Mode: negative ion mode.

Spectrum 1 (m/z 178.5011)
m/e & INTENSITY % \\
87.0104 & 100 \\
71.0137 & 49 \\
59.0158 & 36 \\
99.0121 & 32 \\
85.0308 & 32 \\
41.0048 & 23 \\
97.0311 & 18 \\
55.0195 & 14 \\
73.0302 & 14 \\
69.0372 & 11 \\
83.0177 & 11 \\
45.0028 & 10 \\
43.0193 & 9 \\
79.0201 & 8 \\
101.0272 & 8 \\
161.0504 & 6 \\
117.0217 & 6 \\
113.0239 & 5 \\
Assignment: No confident formula. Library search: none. The spectrum may be mixed. Eluted at 6.3 min.

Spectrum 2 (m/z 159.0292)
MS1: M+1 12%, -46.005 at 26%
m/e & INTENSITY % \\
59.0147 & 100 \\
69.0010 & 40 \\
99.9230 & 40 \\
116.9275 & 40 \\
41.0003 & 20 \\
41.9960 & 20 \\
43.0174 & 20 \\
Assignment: The ion is C6H7O5-. Some main peaks are unassigned, so the spectrum may be mixed. Eluted at 6.3 min.

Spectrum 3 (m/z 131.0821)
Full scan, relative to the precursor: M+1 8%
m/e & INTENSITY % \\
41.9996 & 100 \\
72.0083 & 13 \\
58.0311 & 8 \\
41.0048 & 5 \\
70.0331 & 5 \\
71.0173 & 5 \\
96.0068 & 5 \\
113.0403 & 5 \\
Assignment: The ion is C5H11N2O2-. A better scan would help confirm this. Eluted at 6.3 min.

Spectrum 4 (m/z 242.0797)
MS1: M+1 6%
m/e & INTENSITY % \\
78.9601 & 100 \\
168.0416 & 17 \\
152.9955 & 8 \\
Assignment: The ion is C7H17NO6P-. A better scan would help confirm this. Eluted at 6.3 min.

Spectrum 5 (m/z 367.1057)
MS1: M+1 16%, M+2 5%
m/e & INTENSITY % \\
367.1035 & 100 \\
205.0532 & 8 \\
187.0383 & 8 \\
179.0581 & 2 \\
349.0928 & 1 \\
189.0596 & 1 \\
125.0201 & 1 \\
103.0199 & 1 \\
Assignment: Neutral losses: C6H10O5 to 205.0532. Tentative formulas, best first: C16H20N2O6P- (100% of fragment height). If right, neutral C16H21N2O6P, [M-H]-. Under C16H20N2O6P-: fragments: 349.0928 C16H18N2O5P-, 187.0383 C4H12O6P-, 179.0581 C5H12N2O3P-. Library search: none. Eluted at 6.4 min.

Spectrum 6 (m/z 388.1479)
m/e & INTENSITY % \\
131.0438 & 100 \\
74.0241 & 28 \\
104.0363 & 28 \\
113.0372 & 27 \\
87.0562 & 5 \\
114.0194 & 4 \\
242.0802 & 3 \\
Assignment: Fragments with one fitting formula: 87.0562 C3H7N2O-, 74.0241 C2H4NO2-. Commonly read as 74.0241 (glycinate), though other structures fit. No confident formula. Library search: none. Eluted at 6.2 min.

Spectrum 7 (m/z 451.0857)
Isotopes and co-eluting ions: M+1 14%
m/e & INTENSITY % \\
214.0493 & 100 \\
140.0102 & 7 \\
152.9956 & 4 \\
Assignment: Best ion formula, uncertain: C10H26N2NaO12P2-. This ion alone may not settle the call. Eluted at 6.4 min.

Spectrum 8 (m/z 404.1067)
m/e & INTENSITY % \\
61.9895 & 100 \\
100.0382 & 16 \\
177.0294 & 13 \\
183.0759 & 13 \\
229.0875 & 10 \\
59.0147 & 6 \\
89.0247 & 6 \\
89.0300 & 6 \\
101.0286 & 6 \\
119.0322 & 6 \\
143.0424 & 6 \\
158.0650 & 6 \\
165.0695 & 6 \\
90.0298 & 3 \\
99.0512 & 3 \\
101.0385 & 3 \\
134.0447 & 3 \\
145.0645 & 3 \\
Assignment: Fragments with one fitting formula: 89.0247 C3H5O3-, 59.0147 C2H3O2-. No confident formula. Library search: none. Eluted at 6.3 min.

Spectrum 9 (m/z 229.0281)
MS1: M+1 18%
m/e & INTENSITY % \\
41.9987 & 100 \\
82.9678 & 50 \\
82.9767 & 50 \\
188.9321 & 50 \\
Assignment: [M-H]- of C8H10N2O4S, probably Asulam, COC(=O)NS(=O)(=O)c1ccc(N)cc1. Some main peaks are unassigned, so the spectrum may be mixed. Eluted at 6.3 min.

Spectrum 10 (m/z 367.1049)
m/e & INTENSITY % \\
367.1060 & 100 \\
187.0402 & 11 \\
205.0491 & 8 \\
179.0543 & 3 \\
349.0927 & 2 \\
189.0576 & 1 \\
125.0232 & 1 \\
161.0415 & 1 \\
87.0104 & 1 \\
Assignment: Neutral losses: H2O to 349.0927, C6H12O6 to 187.0402. Tentative formulas, best first: C18H15N4O5- (93% of fragment height). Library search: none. Eluted at 6.3 min.

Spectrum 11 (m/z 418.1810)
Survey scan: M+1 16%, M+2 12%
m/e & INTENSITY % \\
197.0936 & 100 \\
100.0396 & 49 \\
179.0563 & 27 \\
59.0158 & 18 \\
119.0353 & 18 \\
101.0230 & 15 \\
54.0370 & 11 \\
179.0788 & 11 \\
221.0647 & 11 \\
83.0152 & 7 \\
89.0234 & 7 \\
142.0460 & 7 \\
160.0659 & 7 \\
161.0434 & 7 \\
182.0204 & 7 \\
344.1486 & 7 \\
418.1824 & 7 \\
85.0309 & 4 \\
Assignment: C17H28N3O9-; most likely C17H29N3O9 as [M-H]-. No structure assigned. Eluted at 6.4 min.
Assigned peaks: 89.0234: C3H5O3- | 100.0396: C4H6NO2- | 119.0353: C4H7O4- | 179.0563: C6H11O6- | 182.0204: C6H4N3O4- | 197.0936: C9H13N2O3- | 418.1824: C17H28N3O9- precursor
Structure candidates for C17H29N3O9 [M-H]-, most likely first: CC(=O)NC1C(OC(C)C(N)C(=O)N2CCCC2C(=O)O)OC(CO)C(O)C1O (in silico): 11% | CC(=O)NC1C(OC(C)C(NC(=O)C2CCCN2)C(=O)O)OC(CO)C(O)C1O (in silico): 7% | something else: 82%

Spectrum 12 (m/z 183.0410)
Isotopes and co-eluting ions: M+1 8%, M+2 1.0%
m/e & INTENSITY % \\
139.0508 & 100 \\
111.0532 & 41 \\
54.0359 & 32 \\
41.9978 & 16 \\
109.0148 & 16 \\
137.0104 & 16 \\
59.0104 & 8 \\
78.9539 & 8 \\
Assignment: C7H7N2O4-; most likely C7H8N2O4 as [M-H]-. No structure assigned. Eluted at 6.3 min.
Assigned peaks: 41.9978: CNO- | 54.0359: C3H4N- | 139.0508: C6H7N2O2-

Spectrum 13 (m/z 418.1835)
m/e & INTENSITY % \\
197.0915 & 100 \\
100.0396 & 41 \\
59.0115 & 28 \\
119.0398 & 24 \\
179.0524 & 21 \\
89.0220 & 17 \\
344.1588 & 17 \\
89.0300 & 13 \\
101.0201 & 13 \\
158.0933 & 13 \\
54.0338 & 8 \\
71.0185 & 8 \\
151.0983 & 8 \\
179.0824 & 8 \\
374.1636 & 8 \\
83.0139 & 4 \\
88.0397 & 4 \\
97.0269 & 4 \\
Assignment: C17H28N3O9-; most likely C17H29N3O9 as [M-H]-. No structure assigned. Eluted at 6.3 min.
Assigned peaks: 54.0338: C3H4N- | 83.0139: C4H3O2- | 88.0397: C3H6NO2- | 100.0396: C4H6NO2- | 151.0983: C6H15O4- | 158.0933: C6H12N3O2- | 179.0824: C9H11N2O2- | 197.0915: C9H13N2O3- | 344.1588: C15H24N2O7-•
Structure candidates for C17H29N3O9 [M-H]-, most likely first: CC(=O)NC1C(OC(C)C(N)C(=O)N2CCCC2C(=O)O)OC(CO)C(O)C1O (in silico): 11% | CC(=O)NC1C(OC(C)C(NC(=O)C2CCCN2)C(=O)O)OC(CO)C(O)C1O (in silico): 7% | something else: 82%

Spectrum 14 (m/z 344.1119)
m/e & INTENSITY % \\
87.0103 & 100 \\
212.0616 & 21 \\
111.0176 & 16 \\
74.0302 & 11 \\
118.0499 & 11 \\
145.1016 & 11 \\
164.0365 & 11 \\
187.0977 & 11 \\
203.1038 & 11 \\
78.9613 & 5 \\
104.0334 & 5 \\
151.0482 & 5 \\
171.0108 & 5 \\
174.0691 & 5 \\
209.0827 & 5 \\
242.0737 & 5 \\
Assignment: Best ion formula, uncertain: C13H18N3O8-. A better scan would help confirm this. Eluted at 6.2 min.
Assigned peaks: 118.0499: C4H8NO3- | 145.1016: C11H13- | 187.0977: C9H15O4- | 203.1038: C8H15N2O4- | 209.0827: C11H13O4-

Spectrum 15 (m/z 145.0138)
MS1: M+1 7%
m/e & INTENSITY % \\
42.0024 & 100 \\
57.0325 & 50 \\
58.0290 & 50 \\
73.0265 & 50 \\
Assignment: C5H5O5-; most likely C5H6O5 as [M-H]-. No structure assigned. Some main peaks are unassigned, so the spectrum may be mixed. Eluted at 6.2 min.

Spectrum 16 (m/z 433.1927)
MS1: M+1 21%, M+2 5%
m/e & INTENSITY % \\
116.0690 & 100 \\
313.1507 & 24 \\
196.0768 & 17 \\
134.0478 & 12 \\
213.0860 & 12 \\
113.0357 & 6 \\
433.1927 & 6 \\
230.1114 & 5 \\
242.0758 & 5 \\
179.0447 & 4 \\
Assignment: C17H29N4O9-; most likely C17H30N4O9 as [M-H]-. No structure assigned. Eluted at 6.2 min.
Assigned peaks: 113.0357: C4H5N2O2- | 134.0478: C7H6N2O-• | 196.0768: C13H10NO- | 433.1927: C17H29N4O9- precursor

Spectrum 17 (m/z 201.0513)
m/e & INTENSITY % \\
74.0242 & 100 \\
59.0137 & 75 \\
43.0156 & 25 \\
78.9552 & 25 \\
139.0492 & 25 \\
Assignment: Best ion formula, uncertain: C7H9N2O5-. This ion alone may not settle the call. Eluted at 6.3 min.
Assigned peaks: 59.0137: C2H3O2- | 74.0242: C2H4NO2-

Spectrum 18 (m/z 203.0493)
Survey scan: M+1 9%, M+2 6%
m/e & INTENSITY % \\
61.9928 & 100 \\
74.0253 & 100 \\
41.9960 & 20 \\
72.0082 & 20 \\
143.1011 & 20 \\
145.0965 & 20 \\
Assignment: The ion is C7H11N2O3S-. A better scan would help confirm this. Some main peaks are unassigned, so the spectrum may be mixed. Eluted at 6.2 min.

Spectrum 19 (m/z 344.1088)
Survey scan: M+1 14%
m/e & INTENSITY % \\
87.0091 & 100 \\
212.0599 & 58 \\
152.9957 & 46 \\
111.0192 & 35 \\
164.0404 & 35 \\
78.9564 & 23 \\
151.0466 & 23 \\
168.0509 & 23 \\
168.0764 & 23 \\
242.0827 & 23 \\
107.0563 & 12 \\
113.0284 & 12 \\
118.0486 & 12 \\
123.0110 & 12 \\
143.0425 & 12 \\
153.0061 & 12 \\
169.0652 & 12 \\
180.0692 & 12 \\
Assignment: Best ion formula, uncertain: C13H18N3O8-. A better scan would help confirm this. Eluted at 6.3 min.
Assigned peaks: 87.0091: C3H3O3- | 111.0192: C4H3N2O2- | 168.0509: C4H10NO6- | 168.0764: C7H10N3O2- | 169.0652: C12H9O- | 180.0692: C12H8N2-• | 212.0599: C12H8N2O2-•

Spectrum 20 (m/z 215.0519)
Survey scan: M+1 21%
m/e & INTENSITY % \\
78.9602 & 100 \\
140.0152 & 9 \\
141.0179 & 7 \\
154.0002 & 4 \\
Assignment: The ion is C5H13NO6P-. What was isolated is the M+1 isotope of that ion. Eluted at 6.4 min.

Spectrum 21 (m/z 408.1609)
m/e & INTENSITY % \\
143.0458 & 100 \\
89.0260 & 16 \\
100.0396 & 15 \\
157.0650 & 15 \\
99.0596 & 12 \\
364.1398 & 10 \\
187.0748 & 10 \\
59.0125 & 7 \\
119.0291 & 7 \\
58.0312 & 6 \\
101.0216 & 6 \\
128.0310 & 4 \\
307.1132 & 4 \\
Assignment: Fragments with one fitting formula: 143.0458 C5H7N2O3-, 100.0396 C4H6NO2-. No confident formula. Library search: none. Eluted at 6.4 min.

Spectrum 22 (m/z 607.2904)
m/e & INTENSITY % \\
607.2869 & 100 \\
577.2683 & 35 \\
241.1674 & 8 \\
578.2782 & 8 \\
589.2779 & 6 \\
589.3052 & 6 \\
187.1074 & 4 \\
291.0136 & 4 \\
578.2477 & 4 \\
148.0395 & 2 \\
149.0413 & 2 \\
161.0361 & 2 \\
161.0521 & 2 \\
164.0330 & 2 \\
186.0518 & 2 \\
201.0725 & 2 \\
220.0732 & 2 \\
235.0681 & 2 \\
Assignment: Neutral losses: H2O to 589.2779. Tentative formulas, best first: C34H38F3N4O3- (87% of fragment height). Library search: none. Eluted at 6.3 min.

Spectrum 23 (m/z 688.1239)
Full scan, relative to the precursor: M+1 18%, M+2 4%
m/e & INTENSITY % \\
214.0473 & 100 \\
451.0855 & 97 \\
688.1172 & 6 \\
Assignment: Tentative formulas, best first: C34H27NO13P- (100% of fragment height). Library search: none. Eluted at 6.4 min.

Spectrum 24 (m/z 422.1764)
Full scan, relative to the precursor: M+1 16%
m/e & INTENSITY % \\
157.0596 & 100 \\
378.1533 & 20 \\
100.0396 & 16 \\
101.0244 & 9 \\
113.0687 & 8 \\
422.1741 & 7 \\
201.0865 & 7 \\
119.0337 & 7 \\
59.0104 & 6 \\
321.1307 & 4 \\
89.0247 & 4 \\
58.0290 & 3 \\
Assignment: C16H28N3O10-; most likely C16H29N3O10 as [M-H]-. No structure assigned. Eluted at 6.3 min.

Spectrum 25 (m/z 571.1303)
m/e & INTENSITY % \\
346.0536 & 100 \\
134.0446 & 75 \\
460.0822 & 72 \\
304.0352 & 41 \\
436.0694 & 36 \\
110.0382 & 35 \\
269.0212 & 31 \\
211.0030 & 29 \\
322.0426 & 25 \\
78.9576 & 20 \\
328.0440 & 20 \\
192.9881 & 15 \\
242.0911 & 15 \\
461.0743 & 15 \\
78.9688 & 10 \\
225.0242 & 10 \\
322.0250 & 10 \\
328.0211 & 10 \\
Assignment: C19H24N8O11P-; most likely C19H25N8O11P as [M-H]-. No structure assigned. A better scan would help confirm this. Eluted at 6.2 min.
Assigned peaks: 461.0743: C16H14N8O7P-
Structure candidates for C19H25N8O11P [M-H]-, most likely first: CpA, Nc1ccn(C2OC(CO)C(OP(=O)(O)OCC3OC(n4cnc5c(N)ncnc54)C(O)C3O)C2O)c(=O)n1: 15% | Nc1ccn(C2OC(COP(=O)(O)OC3C(CO)OC(n4cnc5c(N)ncnc54)C3O)C(O)C2O)c(=O)n1: 13% | Nc1ccn(C2OC(COP(=O)(O)OC3C(O)C(CO)OC3n3cnc4c(N)ncnc43)C(O)C2O)c(=O)n1: 9% | Nc1ccn(C2OC(COP(=O)(O)OC3C(O)C(CO)OC3n3cnc4ncnc(N)c43)C(O)C2O)c(=O)n1: 3% | something else: 60%

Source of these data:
Organism or sample type: Homo sapiens
Instrument: ABI Sciex 6600 TripleTOF
Study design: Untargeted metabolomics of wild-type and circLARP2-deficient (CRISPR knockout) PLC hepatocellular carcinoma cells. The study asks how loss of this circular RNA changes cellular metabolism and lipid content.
Run details: strain: PLC/PRF/5 (PLC) hepatocellular carcinoma cell line; genotype: circLARP2 knockout; material: Cultured cells; chromatography: HILIC; ACQUITY UPLC BEH Amide (100 x 2.1mm,1.7um)
Study: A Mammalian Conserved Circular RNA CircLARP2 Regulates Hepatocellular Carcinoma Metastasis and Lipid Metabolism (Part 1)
